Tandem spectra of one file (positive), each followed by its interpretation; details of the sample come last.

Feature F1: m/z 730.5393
strong (>30%): 601.5197 [C39H69O4+ (CH8NO4P lost)] 573.4888 [C37H65O4+ (C3H12NO4P lost)] 95.0856 [C7H11+] 81.0702 [C6H9+]
medium (5-30%): 93.0700 [C7H9+] 109.1014 [C8H13+] 169.0261 [C4H10O5P+] 121.1013 [C9H13+] 107.0857 [C8H11+] 79.0545 [C6H7+] 83.0857 [C6H11+] 135.1169 [C10H15+] 85.1014 [C6H13+] 97.1014 [C7H13+]
Call: Tentative composition C40H77NO8P+. Confidence 0.55. RT 7.7 min.

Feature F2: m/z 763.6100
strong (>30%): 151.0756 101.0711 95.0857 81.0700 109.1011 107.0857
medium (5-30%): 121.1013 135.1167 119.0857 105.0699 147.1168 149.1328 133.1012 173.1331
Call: By mass alone: 173.1331 C13H17+, 149.1328 C11H17+, 147.1168 C11H15+, 135.1167 C10H15+, 133.1012 C10H13+, 121.1013 C9H13+, 119.0857 C9H11+, 109.1011 C8H13+, 107.0857 C8H11+, 105.0699 C8H9+, 101.0711 C4H9N2O+, 95.0857 C7H11+, 81.0700 C6H9+. RT 7.6 min.

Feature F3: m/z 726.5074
strong (>30%): 597.4877
medium (5-30%): 81.0701 [C6H9+] 95.0857 [C7H11+] 93.0700 [C7H9+] 109.1014 [C8H13+] 79.0545 [C6H7+] 121.1014 [C9H13+] 107.0857 [C8H11+] 91.0545 [C7H7+] 135.1168 [C10H15+] 133.1013 [C10H13+]
weak (<5%): 147.1171 [C11H15+] 169.0266 83.0857
Call: Tentatively CCC=CCC=CCC=CCCCCCCCC(=O)OC(COC(=O)CCCCCCCC=CCC=CCCCCC)COP(=O)(O)OC or a related isomer (C40H69O8P, [M+NH4]+). Class: Glycerophospholipids. Confidence 0.66. RT 7.7 min.
Chance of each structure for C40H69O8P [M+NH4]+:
- 0.66 CCC=CCC=CCC=CCCCCCCCC(=O)OC(COC(=O)CCCCCCCC=CCC=CCCCCC)COP(=O)(O)OC
- 0.04 CCC=CCC=CCC=CCCCCCCCCCC(=O)OC(COC(=O)CCCCCCCC=CCC=CCCC)COP(=O)(O)OC
- 0.30 other

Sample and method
Sample origin: Cucumis melo (melon)
MS platform: Q Exactive
Run details: treatment: Bacillus subtilis 3610 alone; time: 5 days; material: leaves
Data set: bacterized leaves
